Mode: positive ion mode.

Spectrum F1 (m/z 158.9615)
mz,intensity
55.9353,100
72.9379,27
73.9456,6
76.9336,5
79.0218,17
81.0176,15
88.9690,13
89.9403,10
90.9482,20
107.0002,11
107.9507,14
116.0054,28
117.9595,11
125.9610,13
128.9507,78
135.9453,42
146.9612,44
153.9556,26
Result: Reads as inorganic or metal-containing ion. (p = 0.80). RT = 2.8 min

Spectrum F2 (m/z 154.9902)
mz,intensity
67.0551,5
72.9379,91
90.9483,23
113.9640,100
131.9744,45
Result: Reads as inorganic or metal-containing ion. (p = 0.80). RT = 2.9 min

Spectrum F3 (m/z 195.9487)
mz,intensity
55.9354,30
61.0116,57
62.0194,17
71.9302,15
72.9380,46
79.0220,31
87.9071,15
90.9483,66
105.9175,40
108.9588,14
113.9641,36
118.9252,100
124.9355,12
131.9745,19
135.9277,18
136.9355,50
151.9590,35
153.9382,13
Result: Reads as inorganic or metal-containing ion. (p = 0.80). RT = 2.7 min

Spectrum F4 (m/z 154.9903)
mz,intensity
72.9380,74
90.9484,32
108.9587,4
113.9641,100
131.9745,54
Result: Reads as inorganic or metal-containing ion. (p = 0.80). RT = 2.8 min

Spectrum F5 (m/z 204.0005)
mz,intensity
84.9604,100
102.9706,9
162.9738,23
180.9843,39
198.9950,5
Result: Reads as inorganic or metal-containing ion. (p = 0.80). RT = 2.8 min

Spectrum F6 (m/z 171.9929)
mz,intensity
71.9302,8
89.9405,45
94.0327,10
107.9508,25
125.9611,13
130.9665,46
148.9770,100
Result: Reads as inorganic or metal-containing ion. (p = 0.80). RT = 2.7 min

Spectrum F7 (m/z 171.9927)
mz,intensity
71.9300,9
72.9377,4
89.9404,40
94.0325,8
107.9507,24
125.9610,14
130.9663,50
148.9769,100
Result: Reads as inorganic or metal-containing ion. (p = 0.80). RT = 2.8 min

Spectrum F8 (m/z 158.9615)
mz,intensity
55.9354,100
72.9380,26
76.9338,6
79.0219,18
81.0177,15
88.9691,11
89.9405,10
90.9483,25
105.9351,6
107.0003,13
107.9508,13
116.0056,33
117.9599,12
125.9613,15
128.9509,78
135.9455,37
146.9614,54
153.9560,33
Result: Reads as inorganic or metal-containing ion. (p = 0.80). RT = 2.8 min

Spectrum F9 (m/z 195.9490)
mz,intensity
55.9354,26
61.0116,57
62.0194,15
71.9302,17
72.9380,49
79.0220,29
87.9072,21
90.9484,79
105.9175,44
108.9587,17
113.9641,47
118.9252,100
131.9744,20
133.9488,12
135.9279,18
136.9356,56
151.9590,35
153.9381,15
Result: Reads as inorganic or metal-containing ion. (p = 0.80). RT = 2.8 min

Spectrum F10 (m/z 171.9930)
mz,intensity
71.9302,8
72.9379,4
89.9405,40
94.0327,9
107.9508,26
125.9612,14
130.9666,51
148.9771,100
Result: Reads as inorganic or metal-containing ion. (p = 0.80). RT = 2.8 min

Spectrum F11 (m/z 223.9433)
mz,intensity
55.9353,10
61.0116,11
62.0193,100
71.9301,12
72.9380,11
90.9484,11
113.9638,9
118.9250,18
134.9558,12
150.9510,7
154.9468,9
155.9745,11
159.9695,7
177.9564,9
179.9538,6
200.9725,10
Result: Reads as inorganic or metal-containing ion. (p = 0.80). RT = 2.8 min

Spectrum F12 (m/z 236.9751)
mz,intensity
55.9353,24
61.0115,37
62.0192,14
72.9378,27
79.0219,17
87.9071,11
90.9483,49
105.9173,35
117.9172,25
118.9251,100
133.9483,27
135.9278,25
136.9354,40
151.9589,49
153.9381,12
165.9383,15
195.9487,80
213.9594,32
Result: Reads as inorganic or metal-containing ion. (p = 0.80). RT = 2.7 min

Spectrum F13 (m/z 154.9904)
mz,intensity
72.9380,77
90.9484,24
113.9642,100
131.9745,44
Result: Reads as inorganic or metal-containing ion. (p = 0.80). RT = 2.8 min

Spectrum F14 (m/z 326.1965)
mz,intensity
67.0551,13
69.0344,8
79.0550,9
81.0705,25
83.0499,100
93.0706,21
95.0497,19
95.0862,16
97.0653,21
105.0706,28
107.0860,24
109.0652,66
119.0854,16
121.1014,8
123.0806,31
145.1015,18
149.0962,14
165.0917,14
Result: C17H28NO5+; most likely C17H24O5 as [M+NH4]+. No structure assigned. (p = 0.82). RT = 2.8 min.
Peak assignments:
  67.0551 C5H7+
  69.0344 C4H5O+
  79.0550 C6H7+
  81.0705 C6H9+
  83.0499 C5H7O+
  93.0706 C7H9+
  95.0497 C6H7O+
  95.0862 C7H11+
  97.0653 C6H9O+
  105.0706 C8H9+
  107.0860 C8H11+
  109.0652 C7H9O+
  119.0854 C9H11+
  123.0806 C8H11O+
  145.1015 C11H13+ (C6H15NO5 lost)
  149.0962 C10H13O+ (C7H15NO4 lost)
  165.0917 C10H13O2+ (C7H15NO3 lost)

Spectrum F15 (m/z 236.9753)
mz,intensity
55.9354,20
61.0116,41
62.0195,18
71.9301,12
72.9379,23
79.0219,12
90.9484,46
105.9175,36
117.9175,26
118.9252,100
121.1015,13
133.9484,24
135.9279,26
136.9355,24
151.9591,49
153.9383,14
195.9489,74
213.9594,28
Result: Reads as inorganic or metal-containing ion. (p = 0.80). RT = 2.8 min

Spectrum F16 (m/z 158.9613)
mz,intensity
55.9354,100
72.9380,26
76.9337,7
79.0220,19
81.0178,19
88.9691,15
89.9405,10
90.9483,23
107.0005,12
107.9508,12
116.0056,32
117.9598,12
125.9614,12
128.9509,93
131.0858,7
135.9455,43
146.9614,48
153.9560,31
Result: Reads as inorganic or metal-containing ion. (p = 0.80). RT = 2.7 min

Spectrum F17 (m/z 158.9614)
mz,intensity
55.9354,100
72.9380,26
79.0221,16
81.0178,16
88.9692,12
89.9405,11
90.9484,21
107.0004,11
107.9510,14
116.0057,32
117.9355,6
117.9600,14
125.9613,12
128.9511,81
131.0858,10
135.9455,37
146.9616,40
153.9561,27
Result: Reads as inorganic or metal-containing ion. (p = 0.80). RT = 2.9 min

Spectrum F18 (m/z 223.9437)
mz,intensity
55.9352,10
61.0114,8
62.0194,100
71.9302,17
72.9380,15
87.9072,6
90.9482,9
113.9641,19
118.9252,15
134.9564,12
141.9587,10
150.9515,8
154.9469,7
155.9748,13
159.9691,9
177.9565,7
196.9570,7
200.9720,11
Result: Reads as inorganic or metal-containing ion. (p = 0.80). RT = 2.8 min

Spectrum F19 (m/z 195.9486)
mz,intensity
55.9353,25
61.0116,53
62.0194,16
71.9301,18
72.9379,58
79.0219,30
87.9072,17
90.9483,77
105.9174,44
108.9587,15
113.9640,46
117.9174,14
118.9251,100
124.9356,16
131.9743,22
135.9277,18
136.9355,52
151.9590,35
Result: Reads as inorganic or metal-containing ion. (p = 0.80). RT = 2.9 min

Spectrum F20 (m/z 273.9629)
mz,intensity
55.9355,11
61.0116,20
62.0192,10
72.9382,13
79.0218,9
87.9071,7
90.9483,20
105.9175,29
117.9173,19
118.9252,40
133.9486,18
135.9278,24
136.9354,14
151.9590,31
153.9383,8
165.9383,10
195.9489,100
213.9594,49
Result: Reads as inorganic or metal-containing ion. (p = 0.80). RT = 2.8 min

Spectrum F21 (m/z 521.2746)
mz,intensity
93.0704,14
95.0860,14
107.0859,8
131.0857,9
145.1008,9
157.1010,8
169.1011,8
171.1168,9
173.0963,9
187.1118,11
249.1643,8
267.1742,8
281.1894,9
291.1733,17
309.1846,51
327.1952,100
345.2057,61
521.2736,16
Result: Ion formula probably C28H41O9+. (p = 0.87). RT = 2.8 min.
Peak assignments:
  93.0704 C7H9+
  95.0860 C7H11+
  107.0859 C8H11+
  131.0857 C10H11+
  145.1008 C11H13+
  157.1010 C12H13+
  169.1011 C13H13+
  171.1168 C13H15+
  173.0963 C12H13O+
  187.1118 C13H15O+
  249.1643 C19H21+
  267.1742 C19H23O+
  309.1846 C21H25O2+
  327.1952 C21H27O3+ (C7H14O6 lost)
  345.2057 C21H29O4+ (C7H12O5 lost)
  521.2736 C28H41O9+ (precursor)
Candidates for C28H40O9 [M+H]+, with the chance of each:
  CCCOC(=O)OCC(=O)C1(OC(=O)OCC)CCC2C3CCC4=CC(=O)CCC4(C)C3C(O)CC21C, p=5%
  CCCCOC(=O)OCC(=O)C1(OC(=O)OC)CCC2C3CCC4=CC(=O)CCC4(C)C3C(O)CC21C, p=4%
  C=C1C2CCC3(O)C4(C)C(OC(=O)C5(C)OC5C)CCC(C)(C(=O)OC)C4CC(OC(C)=O)C3(C2)C1O, p=3%
  none of these, p=88%

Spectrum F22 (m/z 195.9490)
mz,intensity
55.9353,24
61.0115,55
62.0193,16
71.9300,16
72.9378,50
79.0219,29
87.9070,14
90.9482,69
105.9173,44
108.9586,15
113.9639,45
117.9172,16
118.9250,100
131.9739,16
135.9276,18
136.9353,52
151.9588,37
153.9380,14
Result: Reads as inorganic or metal-containing ion. (p = 0.80). RT = 2.8 min

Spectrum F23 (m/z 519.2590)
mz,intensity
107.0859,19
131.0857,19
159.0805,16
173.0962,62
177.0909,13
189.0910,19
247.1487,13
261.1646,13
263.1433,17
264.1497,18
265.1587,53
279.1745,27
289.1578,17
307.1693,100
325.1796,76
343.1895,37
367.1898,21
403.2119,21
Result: Ion formula probably C28H39O9+. (p = 0.89). RT = 2.9 min.
Peak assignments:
  107.0859 C8H11+
  131.0857 C10H11+
  159.0805 C11H11O+
  173.0962 C12H13O+
  177.0909 C11H13O2+
  189.0910 C12H13O2+
  247.1487 C19H19+
  261.1646 C20H21+
  263.1433 C19H19O+
  265.1587 C19H21O+
  279.1745 C20H23O+
  307.1693 C21H23O2+
  325.1796 C21H25O3+ (C7H14O6 lost)
  403.2119 C23H31O6+ (C5H8O3 lost)
Candidates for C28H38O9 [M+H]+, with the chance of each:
  CCC(C)OC(=O)OCC(=O)C1(OC(=O)OC)CCC2C3CCC4=CC(=O)C=CC4(C)C3C(O)CC21C, p=4%
  COC(=O)OCC(=O)C1(OC(=O)OCC(C)C)CCC2C3CCC4=CC(=O)C=CC4(C)C3C(O)CC21C, p=4%
  COC(=O)OC1(C(=O)COC(=O)OCC(C)C)CCC2C3CCC4=CC(=O)C=CC4(C)C3C(O)CC21C, p=3%
  none of these, p=89%

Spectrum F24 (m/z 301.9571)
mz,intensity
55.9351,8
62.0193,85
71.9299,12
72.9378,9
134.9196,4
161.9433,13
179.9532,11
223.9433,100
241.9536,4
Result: Reads as inorganic or metal-containing ion. (p = 0.80). RT = 2.8 min

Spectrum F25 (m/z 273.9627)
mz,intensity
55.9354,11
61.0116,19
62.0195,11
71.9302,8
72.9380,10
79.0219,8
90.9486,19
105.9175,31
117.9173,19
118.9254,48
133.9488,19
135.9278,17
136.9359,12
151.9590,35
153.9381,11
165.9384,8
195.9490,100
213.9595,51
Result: Reads as inorganic or metal-containing ion. (p = 0.80). RT = 2.8 min

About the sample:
Organism: Marsdenia verrucosa
MS platform: Q Exactive
Preparation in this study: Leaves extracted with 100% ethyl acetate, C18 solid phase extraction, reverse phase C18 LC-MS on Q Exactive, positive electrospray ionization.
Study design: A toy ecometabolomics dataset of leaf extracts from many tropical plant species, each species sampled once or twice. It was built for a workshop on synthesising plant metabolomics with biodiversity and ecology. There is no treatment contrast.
Sample metadata: material: leaves; method: Q Exactive, reverse phase C18, ESI positive; extract: ethyl acetate (100%)
Data set: sdiv ecometabolomics toydataset
Keywords: ecometabolomics
Repository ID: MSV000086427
